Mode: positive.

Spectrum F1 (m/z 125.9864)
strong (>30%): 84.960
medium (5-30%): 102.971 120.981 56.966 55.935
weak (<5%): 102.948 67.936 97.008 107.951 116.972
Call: Reads as inorganic or metal-containing ion. tR 0.1 min.

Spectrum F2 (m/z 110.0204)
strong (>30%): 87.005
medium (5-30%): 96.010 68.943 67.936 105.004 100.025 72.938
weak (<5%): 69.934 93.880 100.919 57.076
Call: Reads as magnesium adduct ion (MgC2H4N3O+). A better scan would help confirm this. tR 0.1 min.

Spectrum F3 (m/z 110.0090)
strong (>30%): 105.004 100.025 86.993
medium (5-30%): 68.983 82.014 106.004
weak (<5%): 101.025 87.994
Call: Reads as magnesium adduct ion (MgC3H4NO2+). tR 0.2 min.

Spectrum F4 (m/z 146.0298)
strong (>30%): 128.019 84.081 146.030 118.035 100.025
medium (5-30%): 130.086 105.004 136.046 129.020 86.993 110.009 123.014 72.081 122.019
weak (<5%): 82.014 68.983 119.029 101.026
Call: Reads as magnesium adduct ion (MgC3H8NO4+). tR 0.2 min.

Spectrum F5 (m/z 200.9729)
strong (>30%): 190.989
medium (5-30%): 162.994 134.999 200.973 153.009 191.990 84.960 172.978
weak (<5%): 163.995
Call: Reads as magnesium adduct ion (MgC8H3NO2S+). tR 0.2 min.

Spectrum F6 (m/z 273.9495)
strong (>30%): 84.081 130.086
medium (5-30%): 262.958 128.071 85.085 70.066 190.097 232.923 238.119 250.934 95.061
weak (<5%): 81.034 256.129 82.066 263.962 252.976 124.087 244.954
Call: By mass alone: 70.066 C4H8N+. tR 0.2 min.

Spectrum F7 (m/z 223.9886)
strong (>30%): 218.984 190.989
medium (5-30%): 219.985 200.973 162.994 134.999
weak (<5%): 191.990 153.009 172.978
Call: Reads as metal adduct ion. tR 0.2 min.

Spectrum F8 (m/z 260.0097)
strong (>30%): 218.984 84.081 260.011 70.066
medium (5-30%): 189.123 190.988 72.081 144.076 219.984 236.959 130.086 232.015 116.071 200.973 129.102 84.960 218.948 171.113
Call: Reads as iron adduct ion (FeC10H13O3Na+). tR 0.2 min.

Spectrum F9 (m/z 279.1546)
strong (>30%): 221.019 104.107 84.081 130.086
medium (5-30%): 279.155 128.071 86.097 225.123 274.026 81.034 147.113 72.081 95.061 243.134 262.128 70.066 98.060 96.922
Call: C11H23N2O6+; most likely C11H22N2O6 as [M+H]+. No structure assigned. A better scan would help confirm this. tR 0.2 min.
Peak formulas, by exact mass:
  70.066 = C4H8N+
  72.081 = C4H10N+
  81.034 = C5H5O+
  84.081 = C5H10N+
  86.097 = C5H12N+
  95.061 = C5H7N2+
  98.060 = C5H8NO+
  104.107 = C5H14NO+
  128.071 = C6H10NO2+
  130.086 = C6H12NO2+
  147.113 = C6H15N2O2+
  225.123 = C11H17N2O3+
  243.134 = C11H19N2O4+
  262.128 = C11H20NO6+
  279.155 = precursor
Candidates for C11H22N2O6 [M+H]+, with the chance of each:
  12% NC(CCCCNCC(=O)C(O)C(O)CO)C(=O)O
  88% something else

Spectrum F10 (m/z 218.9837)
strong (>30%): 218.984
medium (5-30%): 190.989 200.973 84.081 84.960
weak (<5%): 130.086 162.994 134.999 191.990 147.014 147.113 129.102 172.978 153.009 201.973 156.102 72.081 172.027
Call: Reads as inorganic or metal-containing ion. A better scan would help confirm this. tR 0.2 min.

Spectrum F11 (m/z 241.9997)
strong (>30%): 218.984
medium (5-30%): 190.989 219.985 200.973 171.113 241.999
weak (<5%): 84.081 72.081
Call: Reads as inorganic or metal-containing ion. tR 0.3 min.

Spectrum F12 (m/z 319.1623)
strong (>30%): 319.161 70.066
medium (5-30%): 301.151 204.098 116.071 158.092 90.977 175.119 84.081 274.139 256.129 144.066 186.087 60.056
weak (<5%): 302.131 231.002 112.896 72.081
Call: C12H23N4O6+; most likely C12H22N4O6 as [M+H]+. No structure assigned. Likely class: Carboxylic acids and derivatives. tR 0.3 min.
Peak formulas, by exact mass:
  70.066 = C4H8N+
  72.081 = C4H10N+
  84.081 = C5H10N+
  116.071 = C5H10NO2+
  144.066 = C6H10NO3+
  158.092 = C6H12N3O2+
  175.119 = C6H15N4O2+
  186.087 = C7H12N3O3+
  204.098 = C7H14N3O4+
  256.129 = C11H18N3O4+
  274.139 = C11H20N3O5+
  301.151 = C12H21N4O5+
  319.161 = precursor
Candidates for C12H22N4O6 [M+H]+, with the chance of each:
  32% Imidazolone A, NC(CCCN=C1NC(=O)C(CC(O)C(O)CO)N1)C(=O)O
  9% NC1=NC(CC(O)C(O)CO)C(=O)N1CCCC(N)C(=O)O
  7% N=C1NC(=O)C(CC(O)C(O)CO)N1CCCC(N)C(=O)O
  4% CC1(O)NC(=NCCCC(N)C(=O)O)NC(C)(C(=O)O)C1O
  48% something else

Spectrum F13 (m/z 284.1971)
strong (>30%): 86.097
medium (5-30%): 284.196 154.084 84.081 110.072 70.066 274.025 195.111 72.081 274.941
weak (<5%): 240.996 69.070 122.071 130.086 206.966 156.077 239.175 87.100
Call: Best ion formula, uncertain: C14H26N3O3+. The call may need more than this one scan. tR 0.3 min.
Peak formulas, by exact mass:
  70.066 = C4H8N+
  72.081 = C4H10N+
  84.081 = C5H10N+
  86.097 = C5H12N+
  110.072 = C5H8N3+
  284.196 = precursor

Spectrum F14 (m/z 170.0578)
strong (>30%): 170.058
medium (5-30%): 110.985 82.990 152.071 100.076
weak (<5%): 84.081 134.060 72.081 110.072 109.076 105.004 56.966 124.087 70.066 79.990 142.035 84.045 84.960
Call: C6H13KNO2+; most likely C6H13NO2 as [M+K]+. No structure assigned. Another ion of the same compound would help confirm this. tR 0.3 min.
Peak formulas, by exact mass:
  70.066 = C4H8N+
  72.081 = C4H10N+
  79.990 = C2H3KN+
  82.990 = C2H4KO+
  84.045 = C4H6NO+
  84.081 = C5H10N+
  100.076 = C5H10NO+
  110.985 = C3H4KO2+
  170.058 = precursor

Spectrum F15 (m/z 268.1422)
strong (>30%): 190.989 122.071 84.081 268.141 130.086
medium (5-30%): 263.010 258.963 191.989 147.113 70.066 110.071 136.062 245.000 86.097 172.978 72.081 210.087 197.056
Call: By mass alone: 147.113 C6H15N2O2+, 130.086 C6H12NO2+, 122.071 C6H8N3+, 110.071 C5H8N3+, 86.097 C5H12N+, 84.081 C5H10N+, 72.081 C4H10N+, 70.066 C4H8N+. Often a marker: 84.081 (lysine or pipecolate immonium); isomers are possible. tR 0.3 min.

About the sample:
Organism or sample type: Rattus norvegicus
MS platform: Q Exactive
Study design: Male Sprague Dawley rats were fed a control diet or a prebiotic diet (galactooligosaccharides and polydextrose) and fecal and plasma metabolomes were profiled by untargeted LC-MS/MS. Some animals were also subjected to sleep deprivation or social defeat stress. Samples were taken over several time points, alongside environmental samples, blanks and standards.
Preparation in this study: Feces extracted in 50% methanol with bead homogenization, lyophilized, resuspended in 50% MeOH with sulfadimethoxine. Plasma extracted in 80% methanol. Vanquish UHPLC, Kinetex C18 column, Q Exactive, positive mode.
Extract: methanol-water methanol-water (1:1)
Material: feces
Method: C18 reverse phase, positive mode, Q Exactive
Latitude and longitude as deposited: 42.06 N, 87.67 W
Treatment: control diet
Strain: Sprague Dawley
Time: time point 1
Title: ONR Primary - Stool and Plasma
